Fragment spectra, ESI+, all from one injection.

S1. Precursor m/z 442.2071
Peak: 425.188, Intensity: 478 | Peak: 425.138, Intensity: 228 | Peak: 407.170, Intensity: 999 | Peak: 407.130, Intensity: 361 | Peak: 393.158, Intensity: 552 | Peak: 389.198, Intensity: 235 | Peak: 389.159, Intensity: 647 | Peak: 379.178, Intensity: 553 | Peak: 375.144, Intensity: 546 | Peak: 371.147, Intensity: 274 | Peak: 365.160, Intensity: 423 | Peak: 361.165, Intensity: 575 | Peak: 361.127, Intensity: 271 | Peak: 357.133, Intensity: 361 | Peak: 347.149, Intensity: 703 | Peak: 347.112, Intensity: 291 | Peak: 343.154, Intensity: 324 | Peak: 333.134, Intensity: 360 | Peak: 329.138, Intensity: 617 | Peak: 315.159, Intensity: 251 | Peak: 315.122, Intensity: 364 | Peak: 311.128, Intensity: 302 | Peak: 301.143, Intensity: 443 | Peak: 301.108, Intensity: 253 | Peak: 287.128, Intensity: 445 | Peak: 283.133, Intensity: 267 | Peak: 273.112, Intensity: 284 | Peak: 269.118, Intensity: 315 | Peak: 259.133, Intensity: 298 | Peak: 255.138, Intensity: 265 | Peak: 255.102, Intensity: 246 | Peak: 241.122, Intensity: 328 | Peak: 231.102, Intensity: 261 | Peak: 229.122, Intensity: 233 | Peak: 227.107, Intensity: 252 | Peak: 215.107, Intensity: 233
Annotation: Ion C21H32NO9+, likely [M+NH4]+ of C21H28O9; structure open. Retention 374 s.

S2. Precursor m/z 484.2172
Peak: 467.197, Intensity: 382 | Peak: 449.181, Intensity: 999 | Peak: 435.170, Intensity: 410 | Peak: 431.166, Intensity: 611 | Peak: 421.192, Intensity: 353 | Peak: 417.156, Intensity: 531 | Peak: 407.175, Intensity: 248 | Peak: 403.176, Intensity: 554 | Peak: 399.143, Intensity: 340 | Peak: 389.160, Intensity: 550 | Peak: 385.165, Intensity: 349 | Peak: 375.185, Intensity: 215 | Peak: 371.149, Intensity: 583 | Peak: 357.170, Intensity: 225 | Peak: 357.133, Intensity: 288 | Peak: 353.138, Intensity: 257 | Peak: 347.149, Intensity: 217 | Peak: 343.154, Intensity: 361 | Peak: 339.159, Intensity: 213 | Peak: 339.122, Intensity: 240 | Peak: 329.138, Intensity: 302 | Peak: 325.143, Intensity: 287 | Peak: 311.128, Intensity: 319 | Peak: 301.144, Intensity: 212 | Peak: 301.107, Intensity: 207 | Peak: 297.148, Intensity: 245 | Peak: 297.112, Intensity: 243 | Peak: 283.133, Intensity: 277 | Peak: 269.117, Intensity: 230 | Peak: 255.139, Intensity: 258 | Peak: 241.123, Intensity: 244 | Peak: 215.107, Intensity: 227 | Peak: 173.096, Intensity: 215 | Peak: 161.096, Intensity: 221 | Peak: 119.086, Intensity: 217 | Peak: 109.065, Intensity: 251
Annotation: Ion C23H34NO10+, likely [M+NH4]+ of C23H30O10; structure open. Retention 379 s.

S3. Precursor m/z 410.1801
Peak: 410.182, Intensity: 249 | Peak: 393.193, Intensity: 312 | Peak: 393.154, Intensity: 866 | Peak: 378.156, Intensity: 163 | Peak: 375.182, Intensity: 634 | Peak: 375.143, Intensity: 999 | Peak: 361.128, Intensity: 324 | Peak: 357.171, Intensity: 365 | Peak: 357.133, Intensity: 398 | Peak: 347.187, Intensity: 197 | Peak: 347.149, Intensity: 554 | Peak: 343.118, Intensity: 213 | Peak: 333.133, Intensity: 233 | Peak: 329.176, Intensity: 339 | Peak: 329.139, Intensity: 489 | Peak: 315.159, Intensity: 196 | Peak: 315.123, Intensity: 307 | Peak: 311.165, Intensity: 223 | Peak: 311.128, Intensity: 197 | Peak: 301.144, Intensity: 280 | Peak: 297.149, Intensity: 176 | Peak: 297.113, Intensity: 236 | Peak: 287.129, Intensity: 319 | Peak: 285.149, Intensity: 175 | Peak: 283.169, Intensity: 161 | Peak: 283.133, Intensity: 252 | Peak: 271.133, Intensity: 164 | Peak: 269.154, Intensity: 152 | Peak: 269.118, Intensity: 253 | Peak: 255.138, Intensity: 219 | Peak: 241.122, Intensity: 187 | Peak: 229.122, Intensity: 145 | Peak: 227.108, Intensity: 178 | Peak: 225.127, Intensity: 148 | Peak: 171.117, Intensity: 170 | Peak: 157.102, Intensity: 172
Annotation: Ion C20H28NO8+, likely [M+NH4]+ of C20H24O8; structure open. Confidence 0.94. Retention 366 s.
Annotated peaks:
- 157.102 C12H13+
- 171.117 C13H15+
- 227.108 C15H15O2+
- 241.122 C16H17O2+
- 255.138 C17H19O2+
- 269.118 C17H17O3+
- 269.154 C18H21O2+
- 271.133 C17H19O3+
- 283.133 C18H19O3+
- 283.169 C19H23O2+
- 285.149 C18H21O3+
- 287.129 C17H19O4+
- 297.113 C18H17O4+
- 297.149 C19H21O3+
- 301.144 C18H21O4+
- 311.128 C19H19O4+ (CH9NO4 lost)
- 315.123 C18H19O5+ (C2H9NO3 lost)
- 315.159 C19H23O4+ (CH5NO4 lost)
- 329.139 C19H21O5+ (CH7NO3 lost)
- 333.133 C18H21O6+ (C2H7NO2 lost)
- 343.118 C19H19O6+ (CH9NO2 lost)
- 347.149 C19H23O6+ (CH5NO2 lost)
- 361.128 C19H21O7+ (CH7NO lost)
- 378.156 C19H24NO7+ (CH4O lost)
- 393.154 C20H25O8+ (NH3 lost)
- 410.182 precursor

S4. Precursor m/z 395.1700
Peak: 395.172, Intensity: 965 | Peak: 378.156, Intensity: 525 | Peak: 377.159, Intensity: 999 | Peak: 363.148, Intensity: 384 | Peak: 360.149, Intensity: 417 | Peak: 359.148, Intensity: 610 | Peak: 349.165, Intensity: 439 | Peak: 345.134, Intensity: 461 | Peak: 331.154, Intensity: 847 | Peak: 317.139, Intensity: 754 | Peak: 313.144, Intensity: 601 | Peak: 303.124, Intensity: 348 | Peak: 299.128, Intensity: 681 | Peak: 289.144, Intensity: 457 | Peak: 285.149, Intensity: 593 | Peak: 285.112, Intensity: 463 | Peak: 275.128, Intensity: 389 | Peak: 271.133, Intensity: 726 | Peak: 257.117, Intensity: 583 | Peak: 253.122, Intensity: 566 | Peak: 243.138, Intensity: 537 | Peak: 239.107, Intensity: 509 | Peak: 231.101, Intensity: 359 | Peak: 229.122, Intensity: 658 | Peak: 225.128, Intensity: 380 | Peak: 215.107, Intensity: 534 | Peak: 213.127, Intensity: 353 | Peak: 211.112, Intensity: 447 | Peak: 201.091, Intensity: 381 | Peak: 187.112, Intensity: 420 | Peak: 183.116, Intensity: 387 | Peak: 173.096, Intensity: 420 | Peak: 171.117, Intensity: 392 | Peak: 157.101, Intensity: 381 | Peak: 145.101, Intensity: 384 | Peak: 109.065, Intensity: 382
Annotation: Ion C20H27O8+, likely [M+H]+ of C20H26O8; structure open. Confidence 0.96. Retention 368 s.
Annotated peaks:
- 109.065 C7H9O+
- 145.101 C11H13+
- 157.101 C12H13+
- 171.117 C13H15+
- 173.096 C12H13O+
- 187.112 C13H15O+
- 201.091 C13H13O2+
- 211.112 C15H15O+
- 215.107 C14H15O2+
- 225.128 C16H17O+
- 231.101 C14H15O3+
- 243.138 C16H19O2+
- 257.117 C16H17O3+
- 271.133 C17H19O3+
- 275.128 C16H19O4+
- 285.112 C17H17O4+
- 285.149 C18H21O3+
- 289.144 C17H21O4+
- 299.128 C18H19O4+ (C2H8O4 lost)
- 303.124 C17H19O5+ (C3H8O3 lost)
- 313.144 C19H21O4+ (CH6O4 lost)
- 317.139 C18H21O5+ (C2H6O3 lost)
- 331.154 C19H23O5+ (CH2O2 + H2O lost)
- 345.134 C19H21O6+ (CH6O2 lost)
- 349.165 C19H25O6+ (CH2O2 lost)
- 395.172 precursor

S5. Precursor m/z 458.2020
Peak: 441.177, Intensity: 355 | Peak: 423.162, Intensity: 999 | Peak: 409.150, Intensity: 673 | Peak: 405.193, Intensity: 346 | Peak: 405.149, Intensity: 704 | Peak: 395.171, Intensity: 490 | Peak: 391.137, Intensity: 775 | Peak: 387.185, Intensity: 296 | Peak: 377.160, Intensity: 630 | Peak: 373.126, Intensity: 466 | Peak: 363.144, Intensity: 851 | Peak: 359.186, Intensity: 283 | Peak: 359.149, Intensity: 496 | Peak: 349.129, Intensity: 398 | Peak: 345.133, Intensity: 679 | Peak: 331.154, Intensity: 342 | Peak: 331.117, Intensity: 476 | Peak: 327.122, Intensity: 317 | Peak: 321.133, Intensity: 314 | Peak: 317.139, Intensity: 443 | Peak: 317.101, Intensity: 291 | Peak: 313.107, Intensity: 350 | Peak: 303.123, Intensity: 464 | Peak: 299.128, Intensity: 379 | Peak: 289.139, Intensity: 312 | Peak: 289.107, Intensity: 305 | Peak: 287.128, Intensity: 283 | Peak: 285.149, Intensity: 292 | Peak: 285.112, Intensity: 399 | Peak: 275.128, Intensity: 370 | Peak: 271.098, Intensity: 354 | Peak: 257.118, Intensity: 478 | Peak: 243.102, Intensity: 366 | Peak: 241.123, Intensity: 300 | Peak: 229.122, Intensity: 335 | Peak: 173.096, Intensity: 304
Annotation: Ion C21H32NO10+, likely [M+NH4]+ of C21H28O10; structure open. Retention 364 s.

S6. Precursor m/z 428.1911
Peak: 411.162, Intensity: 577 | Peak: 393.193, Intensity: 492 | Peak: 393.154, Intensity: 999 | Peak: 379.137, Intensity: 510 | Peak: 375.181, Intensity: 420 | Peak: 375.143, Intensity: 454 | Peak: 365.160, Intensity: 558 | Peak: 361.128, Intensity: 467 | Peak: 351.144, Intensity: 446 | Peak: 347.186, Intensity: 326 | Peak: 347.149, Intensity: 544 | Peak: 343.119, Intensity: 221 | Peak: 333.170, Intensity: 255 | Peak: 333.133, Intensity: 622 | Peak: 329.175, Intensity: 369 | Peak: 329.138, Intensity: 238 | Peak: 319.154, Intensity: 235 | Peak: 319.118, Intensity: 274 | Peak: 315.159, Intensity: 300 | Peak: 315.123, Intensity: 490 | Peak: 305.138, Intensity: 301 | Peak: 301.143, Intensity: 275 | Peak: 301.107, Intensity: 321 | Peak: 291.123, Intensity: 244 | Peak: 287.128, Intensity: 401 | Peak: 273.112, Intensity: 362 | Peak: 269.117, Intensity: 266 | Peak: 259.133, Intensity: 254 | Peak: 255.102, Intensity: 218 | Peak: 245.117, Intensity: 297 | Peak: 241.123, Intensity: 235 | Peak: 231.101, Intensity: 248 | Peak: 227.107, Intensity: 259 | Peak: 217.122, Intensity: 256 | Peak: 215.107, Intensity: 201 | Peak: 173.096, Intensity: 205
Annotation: Ion C20H30NO9+, likely [M+NH4]+ of C20H26O9; structure open. Confidence 0.97. Retention 379 s.
Annotated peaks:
- 173.096 C12H13O+
- 215.107 C14H15O2+
- 217.122 C14H17O2+
- 227.107 C15H15O2+
- 231.101 C14H15O3+
- 245.117 C15H17O3+
- 259.133 C16H19O3+
- 269.117 C17H17O3+
- 287.128 C17H19O4+
- 291.123 C16H19O5+
- 301.107 C17H17O5+
- 315.123 C18H19O5+
- 315.159 C19H23O4+
- 319.118 C17H19O6+
- 319.154 C18H23O5+
- 333.133 C18H21O6+ (C2H9NO3 lost)
- 333.170 C19H25O5+ (CH5NO4 lost)
- 343.119 C19H19O6+ (CH11NO3 lost)
- 347.149 C19H23O6+ (CH7NO3 lost)
- 351.144 C18H23O7+ (C2H7NO2 lost)
- 365.160 C19H25O7+ (CH5NO2 lost)

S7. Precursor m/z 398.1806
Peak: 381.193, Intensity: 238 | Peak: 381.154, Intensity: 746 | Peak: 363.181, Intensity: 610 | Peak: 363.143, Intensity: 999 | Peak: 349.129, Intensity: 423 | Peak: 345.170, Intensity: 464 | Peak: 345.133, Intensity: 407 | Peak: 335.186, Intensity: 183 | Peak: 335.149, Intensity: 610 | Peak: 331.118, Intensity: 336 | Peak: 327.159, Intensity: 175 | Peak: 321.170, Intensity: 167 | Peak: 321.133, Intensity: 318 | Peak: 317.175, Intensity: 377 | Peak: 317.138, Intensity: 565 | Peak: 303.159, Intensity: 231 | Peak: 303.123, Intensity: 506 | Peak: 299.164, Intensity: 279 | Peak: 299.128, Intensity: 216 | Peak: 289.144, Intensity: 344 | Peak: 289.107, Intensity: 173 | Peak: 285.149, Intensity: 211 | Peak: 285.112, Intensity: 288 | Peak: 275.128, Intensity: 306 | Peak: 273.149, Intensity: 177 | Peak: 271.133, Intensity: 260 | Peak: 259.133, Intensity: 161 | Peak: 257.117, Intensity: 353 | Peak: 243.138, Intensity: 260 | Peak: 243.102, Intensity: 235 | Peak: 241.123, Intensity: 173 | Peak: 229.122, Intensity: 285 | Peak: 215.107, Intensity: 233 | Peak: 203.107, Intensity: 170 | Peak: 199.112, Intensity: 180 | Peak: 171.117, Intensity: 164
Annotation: Ion C19H28NO8+, likely [M+NH4]+ of C19H24O8; structure open. Confidence 0.98. Retention 374 s.
Annotated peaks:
- 171.117 C13H15+
- 199.112 C14H15O+
- 203.107 C13H15O2+
- 215.107 C14H15O2+
- 229.122 C15H17O2+
- 241.123 C16H17O2+
- 243.138 C16H19O2+
- 257.117 C16H17O3+
- 259.133 C16H19O3+
- 271.133 C17H19O3+
- 273.149 C17H21O3+
- 275.128 C16H19O4+
- 285.112 C17H17O4+
- 285.149 C18H21O3+
- 289.107 C16H17O5+
- 289.144 C17H21O4+
- 299.128 C18H19O4+ (CH9NO4 lost)
- 303.123 C17H19O5+ (C2H9NO3 lost)
- 317.138 C18H21O5+ (CH7NO3 lost)
- 321.133 C17H21O6+ (C2H7NO2 lost)
- 321.170 C18H25O5+ (CH3NO3 lost)
- 331.118 C18H19O6+ (CH9NO2 lost)
- 335.149 C18H23O6+ (CH5NO2 lost)
- 349.129 C18H21O7+ (CH7NO lost)

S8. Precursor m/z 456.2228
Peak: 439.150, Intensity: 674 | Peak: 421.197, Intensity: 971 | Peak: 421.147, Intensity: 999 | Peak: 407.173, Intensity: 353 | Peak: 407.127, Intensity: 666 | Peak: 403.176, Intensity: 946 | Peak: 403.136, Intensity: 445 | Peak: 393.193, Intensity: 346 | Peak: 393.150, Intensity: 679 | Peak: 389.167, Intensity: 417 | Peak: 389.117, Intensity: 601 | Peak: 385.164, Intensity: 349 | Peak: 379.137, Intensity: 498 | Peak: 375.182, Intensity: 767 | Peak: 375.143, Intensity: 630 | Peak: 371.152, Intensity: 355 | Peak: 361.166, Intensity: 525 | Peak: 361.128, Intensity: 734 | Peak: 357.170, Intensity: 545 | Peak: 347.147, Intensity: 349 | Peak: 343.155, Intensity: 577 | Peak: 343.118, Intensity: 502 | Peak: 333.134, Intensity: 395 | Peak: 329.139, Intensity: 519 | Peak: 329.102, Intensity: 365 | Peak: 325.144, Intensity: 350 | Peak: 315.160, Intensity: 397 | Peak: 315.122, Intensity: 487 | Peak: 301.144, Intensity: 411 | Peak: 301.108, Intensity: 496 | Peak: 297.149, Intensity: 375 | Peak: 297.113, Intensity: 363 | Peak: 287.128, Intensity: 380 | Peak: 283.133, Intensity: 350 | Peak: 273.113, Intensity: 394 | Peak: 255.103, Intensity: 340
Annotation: The ion is C22H34NO9+. This scan alone may not settle the call. Retention 367 s.

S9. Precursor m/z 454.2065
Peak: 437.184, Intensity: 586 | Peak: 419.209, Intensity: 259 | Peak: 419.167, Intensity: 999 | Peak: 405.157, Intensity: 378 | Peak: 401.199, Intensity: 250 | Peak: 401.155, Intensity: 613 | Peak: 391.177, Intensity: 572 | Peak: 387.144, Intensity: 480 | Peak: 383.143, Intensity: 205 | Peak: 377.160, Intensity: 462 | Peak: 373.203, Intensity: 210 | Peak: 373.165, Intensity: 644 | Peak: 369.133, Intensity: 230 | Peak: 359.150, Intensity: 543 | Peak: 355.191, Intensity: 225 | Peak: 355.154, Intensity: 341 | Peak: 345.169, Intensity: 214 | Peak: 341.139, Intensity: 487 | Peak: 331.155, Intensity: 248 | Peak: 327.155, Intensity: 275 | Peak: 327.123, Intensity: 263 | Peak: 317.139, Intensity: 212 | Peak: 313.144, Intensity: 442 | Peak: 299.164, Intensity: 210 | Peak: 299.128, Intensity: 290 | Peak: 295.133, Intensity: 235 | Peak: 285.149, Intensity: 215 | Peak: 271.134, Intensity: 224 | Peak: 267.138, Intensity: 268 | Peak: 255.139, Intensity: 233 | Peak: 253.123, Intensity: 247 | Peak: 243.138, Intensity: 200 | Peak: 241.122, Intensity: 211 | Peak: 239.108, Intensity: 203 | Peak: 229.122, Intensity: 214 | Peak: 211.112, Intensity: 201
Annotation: Ion C22H32NO9+, likely [M+NH4]+ of C22H28O9; structure open. Confidence 0.98. Retention 380 s.
Annotated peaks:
- 211.112 C15H15O+
- 239.108 C16H15O2+
- 241.122 C16H17O2+
- 243.138 C16H19O2+
- 255.139 C17H19O2+
- 271.134 C17H19O3+
- 285.149 C18H21O3+
- 295.133 C19H19O3+
- 299.164 C19H23O3+
- 313.144 C19H21O4+
- 317.139 C18H21O5+
- 327.123 C19H19O5+
- 331.155 C19H23O5+
- 341.139 C20H21O5+
- 359.150 C20H23O6+ (C2H9NO3 lost)
- 369.133 C21H21O6+ (CH11NO3 lost)
- 373.165 C21H25O6+ (CH7NO3 lost)
- 377.160 C20H25O7+ (C2H7NO2 lost)
- 387.144 C21H23O7+ (CH9NO2 lost)
- 391.177 C21H27O7+ (CH5NO2 lost)
- 405.157 C21H25O8+ (CH7NO lost)

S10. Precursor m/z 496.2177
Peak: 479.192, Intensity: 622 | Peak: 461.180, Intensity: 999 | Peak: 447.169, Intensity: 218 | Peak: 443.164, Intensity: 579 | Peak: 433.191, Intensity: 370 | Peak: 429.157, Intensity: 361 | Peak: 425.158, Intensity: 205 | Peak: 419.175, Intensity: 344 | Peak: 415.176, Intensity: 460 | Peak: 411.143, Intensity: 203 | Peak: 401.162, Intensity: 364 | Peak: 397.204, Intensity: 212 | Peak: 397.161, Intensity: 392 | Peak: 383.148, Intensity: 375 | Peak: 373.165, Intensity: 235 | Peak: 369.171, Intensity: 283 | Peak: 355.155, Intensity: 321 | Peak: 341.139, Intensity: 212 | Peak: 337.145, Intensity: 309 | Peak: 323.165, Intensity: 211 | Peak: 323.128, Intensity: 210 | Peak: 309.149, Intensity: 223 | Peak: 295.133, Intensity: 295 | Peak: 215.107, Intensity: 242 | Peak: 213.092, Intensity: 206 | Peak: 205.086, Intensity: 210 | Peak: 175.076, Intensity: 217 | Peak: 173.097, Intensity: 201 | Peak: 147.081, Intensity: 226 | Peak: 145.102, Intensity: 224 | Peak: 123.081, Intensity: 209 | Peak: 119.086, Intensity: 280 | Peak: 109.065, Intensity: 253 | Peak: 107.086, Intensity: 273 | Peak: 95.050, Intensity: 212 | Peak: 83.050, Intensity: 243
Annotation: Ion C24H34NO10+, likely [M+NH4]+ of C24H30O10; structure open. Confidence 0.91. Retention 357 s.
Annotated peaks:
- 83.050 C5H7O+
- 95.050 C6H7O+
- 107.086 C8H11+
- 109.065 C7H9O+
- 119.086 C9H11+
- 123.081 C8H11O+
- 145.102 C11H13+
- 147.081 C10H11O+
- 173.097 C12H13O+
- 175.076 C11H11O2+
- 205.086 C12H13O3+
- 213.092 C14H13O2+
- 215.107 C14H15O2+
- 323.165 C21H23O3+
- 337.145 C21H21O4+
- 355.155 C21H23O5+
- 369.171 C22H25O5+
- 373.165 C21H25O6+
- 401.162 C22H25O7+ (C2H9NO3 lost)
- 415.176 C23H27O7+ (CH7NO3 lost)
- 479.192 C24H31O10+ (NH3 lost)

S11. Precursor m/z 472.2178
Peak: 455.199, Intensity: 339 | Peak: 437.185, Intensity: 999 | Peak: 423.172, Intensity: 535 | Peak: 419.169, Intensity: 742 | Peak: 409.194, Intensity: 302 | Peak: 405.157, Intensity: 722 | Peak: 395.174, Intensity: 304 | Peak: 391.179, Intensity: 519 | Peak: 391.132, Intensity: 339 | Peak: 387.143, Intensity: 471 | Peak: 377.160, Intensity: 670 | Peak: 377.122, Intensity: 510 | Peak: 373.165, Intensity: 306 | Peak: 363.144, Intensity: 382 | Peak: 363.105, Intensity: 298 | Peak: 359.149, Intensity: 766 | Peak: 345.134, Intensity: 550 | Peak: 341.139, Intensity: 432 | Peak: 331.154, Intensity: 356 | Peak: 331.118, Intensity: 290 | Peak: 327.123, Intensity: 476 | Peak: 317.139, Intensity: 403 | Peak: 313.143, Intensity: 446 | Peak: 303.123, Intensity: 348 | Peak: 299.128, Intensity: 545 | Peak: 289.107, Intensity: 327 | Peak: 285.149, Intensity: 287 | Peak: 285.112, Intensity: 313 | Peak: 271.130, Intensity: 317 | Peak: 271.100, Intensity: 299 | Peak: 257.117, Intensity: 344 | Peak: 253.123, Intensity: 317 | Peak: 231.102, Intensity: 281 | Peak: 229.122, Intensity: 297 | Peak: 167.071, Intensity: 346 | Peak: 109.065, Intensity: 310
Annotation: Ion C22H34NO10+, likely [M+NH4]+ of C22H30O10; structure open. Retention 381 s.

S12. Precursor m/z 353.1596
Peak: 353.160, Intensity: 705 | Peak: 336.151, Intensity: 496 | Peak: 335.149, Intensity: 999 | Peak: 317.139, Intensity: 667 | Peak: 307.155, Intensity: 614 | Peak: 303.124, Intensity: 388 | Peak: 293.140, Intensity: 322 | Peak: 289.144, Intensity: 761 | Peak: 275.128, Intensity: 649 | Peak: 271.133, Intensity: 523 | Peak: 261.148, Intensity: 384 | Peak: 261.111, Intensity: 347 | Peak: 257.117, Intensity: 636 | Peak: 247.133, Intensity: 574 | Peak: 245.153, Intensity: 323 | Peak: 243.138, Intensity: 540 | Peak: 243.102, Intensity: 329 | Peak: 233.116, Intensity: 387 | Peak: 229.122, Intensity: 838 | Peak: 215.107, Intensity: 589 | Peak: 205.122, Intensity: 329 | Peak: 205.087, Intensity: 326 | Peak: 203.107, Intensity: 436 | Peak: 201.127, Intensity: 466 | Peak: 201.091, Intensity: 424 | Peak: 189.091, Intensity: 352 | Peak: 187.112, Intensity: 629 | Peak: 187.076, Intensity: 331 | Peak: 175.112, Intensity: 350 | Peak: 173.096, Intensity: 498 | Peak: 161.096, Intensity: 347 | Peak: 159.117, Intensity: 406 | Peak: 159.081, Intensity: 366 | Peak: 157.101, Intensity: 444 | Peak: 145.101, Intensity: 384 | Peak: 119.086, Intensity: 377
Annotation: Ion C18H25O7+, likely [M+H]+ of C18H24O7; structure open. Confidence 0.94. Retention 361 s.
Annotated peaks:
- 119.086 C9H11+
- 145.101 C11H13+
- 157.101 C12H13+
- 159.081 C11H11O+
- 159.117 C12H15+
- 161.096 C11H13O+
- 173.096 C12H13O+
- 175.112 C12H15O+
- 187.076 C12H11O2+
- 187.112 C13H15O+
- 189.091 C12H13O2+
- 201.127 C14H17O+
- 203.107 C13H15O2+
- 205.087 C12H13O3+
- 205.122 C13H17O2+
- 215.107 C14H15O2+
- 229.122 C15H17O2+
- 243.102 C15H15O3+
- 243.138 C16H19O2+
- 257.117 C16H17O3+ (C2H8O4 lost)
- 271.133 C17H19O3+ (CH6O4 lost)
- 275.128 C16H19O4+ (C2H6O3 lost)
- 289.144 C17H21O4+ (CH2O2 + H2O lost)
- 293.140 C16H21O5+ (C2H4O2 lost)
- 303.124 C17H19O5+ (CH6O2 lost)
- 307.155 C17H23O5+ (CH2O2 lost)
- 317.139 C18H21O5+ (2 H2O lost)
- 353.160 precursor

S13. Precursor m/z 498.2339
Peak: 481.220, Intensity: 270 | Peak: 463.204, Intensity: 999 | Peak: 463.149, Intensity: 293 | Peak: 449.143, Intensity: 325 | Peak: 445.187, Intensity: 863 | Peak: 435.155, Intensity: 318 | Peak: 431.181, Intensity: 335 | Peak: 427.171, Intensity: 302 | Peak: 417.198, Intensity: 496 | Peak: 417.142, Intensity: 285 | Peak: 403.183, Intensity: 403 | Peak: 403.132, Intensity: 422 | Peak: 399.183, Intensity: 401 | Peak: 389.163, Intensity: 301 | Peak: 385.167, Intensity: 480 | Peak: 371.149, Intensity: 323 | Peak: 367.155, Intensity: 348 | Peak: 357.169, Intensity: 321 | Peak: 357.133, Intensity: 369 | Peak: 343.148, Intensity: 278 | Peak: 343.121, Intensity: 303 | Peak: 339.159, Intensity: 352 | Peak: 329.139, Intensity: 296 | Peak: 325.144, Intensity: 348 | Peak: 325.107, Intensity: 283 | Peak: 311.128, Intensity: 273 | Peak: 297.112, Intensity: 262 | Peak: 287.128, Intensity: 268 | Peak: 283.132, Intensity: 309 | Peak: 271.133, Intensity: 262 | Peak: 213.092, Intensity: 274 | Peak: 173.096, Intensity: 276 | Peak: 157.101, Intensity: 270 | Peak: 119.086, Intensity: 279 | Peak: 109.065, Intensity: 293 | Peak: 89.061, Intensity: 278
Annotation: Best ion formula, uncertain: C24H36NO10+. Retention 376 s.

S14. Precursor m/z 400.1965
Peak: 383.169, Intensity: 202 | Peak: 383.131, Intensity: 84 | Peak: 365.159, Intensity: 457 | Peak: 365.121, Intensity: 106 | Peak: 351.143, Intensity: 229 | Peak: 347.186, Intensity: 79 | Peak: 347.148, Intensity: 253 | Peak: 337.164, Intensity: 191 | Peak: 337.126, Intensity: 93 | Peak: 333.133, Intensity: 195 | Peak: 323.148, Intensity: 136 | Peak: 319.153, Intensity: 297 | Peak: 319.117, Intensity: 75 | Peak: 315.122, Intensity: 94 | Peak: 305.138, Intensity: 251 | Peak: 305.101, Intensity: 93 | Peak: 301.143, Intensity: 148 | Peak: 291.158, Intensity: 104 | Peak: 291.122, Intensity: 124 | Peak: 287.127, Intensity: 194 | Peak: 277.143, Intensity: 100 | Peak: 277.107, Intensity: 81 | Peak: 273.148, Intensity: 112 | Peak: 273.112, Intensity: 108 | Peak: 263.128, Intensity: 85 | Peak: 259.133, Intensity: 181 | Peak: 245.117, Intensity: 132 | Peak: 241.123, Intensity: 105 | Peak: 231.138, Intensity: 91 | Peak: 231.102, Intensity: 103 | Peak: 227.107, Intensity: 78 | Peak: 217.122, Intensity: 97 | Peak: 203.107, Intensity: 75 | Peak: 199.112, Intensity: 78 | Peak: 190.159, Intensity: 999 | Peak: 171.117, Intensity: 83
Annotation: The ion is C19H30NO8+. This scan alone may not settle the call. Retention 380 s.

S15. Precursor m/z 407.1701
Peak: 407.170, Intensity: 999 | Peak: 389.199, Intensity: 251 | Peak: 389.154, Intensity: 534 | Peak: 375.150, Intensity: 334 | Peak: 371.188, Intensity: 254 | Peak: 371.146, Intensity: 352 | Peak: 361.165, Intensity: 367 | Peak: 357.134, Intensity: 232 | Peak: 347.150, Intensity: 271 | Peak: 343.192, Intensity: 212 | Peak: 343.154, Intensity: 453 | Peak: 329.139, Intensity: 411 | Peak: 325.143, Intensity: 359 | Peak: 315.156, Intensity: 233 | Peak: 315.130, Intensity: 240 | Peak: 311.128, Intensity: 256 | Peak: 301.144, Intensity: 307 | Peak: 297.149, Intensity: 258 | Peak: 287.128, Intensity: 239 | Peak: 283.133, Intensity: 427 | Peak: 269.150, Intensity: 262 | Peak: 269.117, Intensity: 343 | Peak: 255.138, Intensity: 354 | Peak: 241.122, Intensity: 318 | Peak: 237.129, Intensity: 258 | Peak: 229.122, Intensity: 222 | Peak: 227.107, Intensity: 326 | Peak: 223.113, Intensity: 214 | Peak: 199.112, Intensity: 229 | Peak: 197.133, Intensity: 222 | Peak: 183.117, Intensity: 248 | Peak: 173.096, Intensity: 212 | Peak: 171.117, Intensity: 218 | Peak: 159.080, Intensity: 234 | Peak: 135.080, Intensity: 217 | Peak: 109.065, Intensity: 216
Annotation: Ion C21H27O8+, likely [M+H]+ of C21H26O8; structure open. Confidence 0.76. Retention 373 s.
Annotated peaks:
- 109.065 C7H9O+
- 135.080 C9H11O+
- 159.080 C11H11O+
- 171.117 C13H15+
- 173.096 C12H13O+
- 183.117 C14H15+
- 197.133 C15H17+
- 199.112 C14H15O+
- 223.113 C16H15O+
- 227.107 C15H15O2+
- 229.122 C15H17O2+
- 237.129 C17H17O+
- 241.122 C16H17O2+
- 269.117 C17H17O3+
- 283.133 C18H19O3+
- 287.128 C17H19O4+
- 297.149 C19H21O3+
- 301.144 C18H21O4+
- 311.128 C19H19O4+ (C2H8O4 lost)
- 325.143 C20H21O4+ (CH6O4 lost)
- 329.139 C19H21O5+ (C2H6O3 lost)
- 347.150 C19H23O6+ (C2H4O2 lost)
- 357.134 C20H21O6+ (CH6O2 lost)
- 361.165 C20H25O6+ (CH2O2 lost)
- 407.170 precursor

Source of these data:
Source given for the study: environmental samples
Acquired on: Q Exactive
Preparation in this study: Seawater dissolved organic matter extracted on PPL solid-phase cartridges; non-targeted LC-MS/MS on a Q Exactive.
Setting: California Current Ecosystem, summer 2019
Extract: PPL solid-phase extraction
Material: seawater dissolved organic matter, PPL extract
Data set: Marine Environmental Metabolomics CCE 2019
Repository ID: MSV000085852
